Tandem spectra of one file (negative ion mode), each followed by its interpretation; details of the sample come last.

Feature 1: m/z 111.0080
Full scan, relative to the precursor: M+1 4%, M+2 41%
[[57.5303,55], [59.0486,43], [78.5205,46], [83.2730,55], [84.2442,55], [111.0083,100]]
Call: Best ion formula, uncertain: C5H3O3-. A better scan would help confirm this. Much of the strong signal is not assigned to this ion. Observed at 3.5 min. Energy setting: 57.

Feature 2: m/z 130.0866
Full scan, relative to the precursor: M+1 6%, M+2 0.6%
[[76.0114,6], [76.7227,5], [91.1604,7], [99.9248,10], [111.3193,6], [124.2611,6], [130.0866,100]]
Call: Best ion formula, uncertain: C6H12NO2-. A better scan would help confirm this. Observed at 3.5 min. Energy setting: 57.

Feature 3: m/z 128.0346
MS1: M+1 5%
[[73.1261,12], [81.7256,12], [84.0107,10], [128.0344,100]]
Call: Ion formula C5H6NO3-; adduct and structure open. A better scan would help confirm this. Observed at 3.5 min. Energy setting: 57.

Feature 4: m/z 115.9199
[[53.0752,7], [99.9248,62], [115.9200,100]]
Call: Reads as inorganic or metal-containing ion. A better scan would help confirm this. The spectrum may be mixed. Observed at 3.5 min. Energy setting: 57.

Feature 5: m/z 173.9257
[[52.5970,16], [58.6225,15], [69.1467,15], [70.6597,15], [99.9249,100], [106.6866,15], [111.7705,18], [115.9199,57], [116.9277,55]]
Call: Reads as metal adduct ion. Observed at 3.5 min. Energy setting: 57.

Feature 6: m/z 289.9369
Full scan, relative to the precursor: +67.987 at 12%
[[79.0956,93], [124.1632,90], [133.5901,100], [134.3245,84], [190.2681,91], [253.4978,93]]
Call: Reads as inorganic or metal-containing ion. A better scan would help confirm this. Observed at 3.5 min. Energy setting: 57.

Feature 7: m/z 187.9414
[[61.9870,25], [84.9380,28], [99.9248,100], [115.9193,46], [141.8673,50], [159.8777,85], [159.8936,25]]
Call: Reads as inorganic or metal-containing ion. Observed at 3.5 min. Energy setting: 57.

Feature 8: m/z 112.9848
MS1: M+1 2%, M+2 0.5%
[[68.9948,100] [CF3- loss of CO2]]
Call: Tentatively Trifluoroacetic acid, O=C(O)C(F)(F)F (C2HF3O2, [M-H]-). A better scan would help confirm this. Observed at 3.5 min. Energy setting: 57.
Ranked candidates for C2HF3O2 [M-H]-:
  55% Trifluoroacetic acid, O=C(O)C(F)(F)F
  45% something else

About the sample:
Mass spectrometer: Thermo Q Exactive HF hybrid Orbitrap
Medium: Brain Heart Infusion
Dose: 20 µM
Run type: medium control
Treatment: vehicle (DMSO)
Material: bacterial growth medium
Sample: sample source: bacterial growth media
Title: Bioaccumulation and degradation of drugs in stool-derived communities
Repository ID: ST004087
